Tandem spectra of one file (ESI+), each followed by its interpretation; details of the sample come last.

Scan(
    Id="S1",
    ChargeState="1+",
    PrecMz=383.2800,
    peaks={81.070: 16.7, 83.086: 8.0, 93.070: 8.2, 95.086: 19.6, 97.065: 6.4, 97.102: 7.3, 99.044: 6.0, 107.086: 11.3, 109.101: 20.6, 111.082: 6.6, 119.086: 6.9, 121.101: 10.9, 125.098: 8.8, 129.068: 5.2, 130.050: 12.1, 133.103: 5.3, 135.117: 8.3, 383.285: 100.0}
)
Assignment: Fragments with one fitting formula: 135.117 C10H15+, 130.050 C5H8NO3+, 121.101 C9H13+, 119.086 C9H11+, 109.101 C8H13+, 107.086 C8H11+, 99.044 C5H7O2+, 97.102 C7H13+, 97.065 C6H9O+, 95.086 C7H11+, 93.070 C7H9+, 83.086 C6H11+, 81.070 C6H9+. Elutes at 5.2 min.

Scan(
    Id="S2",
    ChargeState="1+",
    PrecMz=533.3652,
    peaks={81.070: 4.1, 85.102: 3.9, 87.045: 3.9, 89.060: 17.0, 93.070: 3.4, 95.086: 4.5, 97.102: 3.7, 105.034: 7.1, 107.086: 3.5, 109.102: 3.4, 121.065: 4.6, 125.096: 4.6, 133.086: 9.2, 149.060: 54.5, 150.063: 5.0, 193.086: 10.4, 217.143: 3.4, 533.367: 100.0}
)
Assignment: C26H54NaO9+; most likely C26H54O9 as [M+Na]+. No structure assigned. Another ion of the same compound would help confirm this. Elutes at 5.2 min.
Assigned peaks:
533.367 precursor
217.143 C11H21O4+
193.086 C11H13O3+
149.060 C9H9O2+
133.086 C6H13O3+
121.065 C8H9O+
109.102 C8H13+
107.086 C8H11+
105.034 C7H5O+
97.102 C7H13+
95.086 C7H11+
93.070 C7H9+
89.060 C4H9O2+
87.045 C4H7O2+
85.102 C6H13+
81.070 C6H9+

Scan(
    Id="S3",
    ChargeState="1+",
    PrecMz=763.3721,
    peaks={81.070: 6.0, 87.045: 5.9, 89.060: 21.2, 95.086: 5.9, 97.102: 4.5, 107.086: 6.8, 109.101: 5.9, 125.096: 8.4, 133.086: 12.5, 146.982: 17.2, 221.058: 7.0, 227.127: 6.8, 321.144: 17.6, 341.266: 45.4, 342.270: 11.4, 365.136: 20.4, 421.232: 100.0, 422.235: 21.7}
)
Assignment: Fragments with one fitting formula: 109.101 C8H13+, 107.086 C8H11+, 95.086 C7H11+, 89.060 C4H9O2+, 87.045 C4H7O2+, 81.070 C6H9+. Commonly read as 89.060 (polyethylene glycol unit), though other structures fit. Elutes at 5.4 min.

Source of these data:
Study organism: Homo sapiens
Mass spectrometer: Q Exactive
Preparation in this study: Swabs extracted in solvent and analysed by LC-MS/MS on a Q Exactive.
Area: driver
Material: car surface swab
Data set: MS Group 3 through 3
Accession: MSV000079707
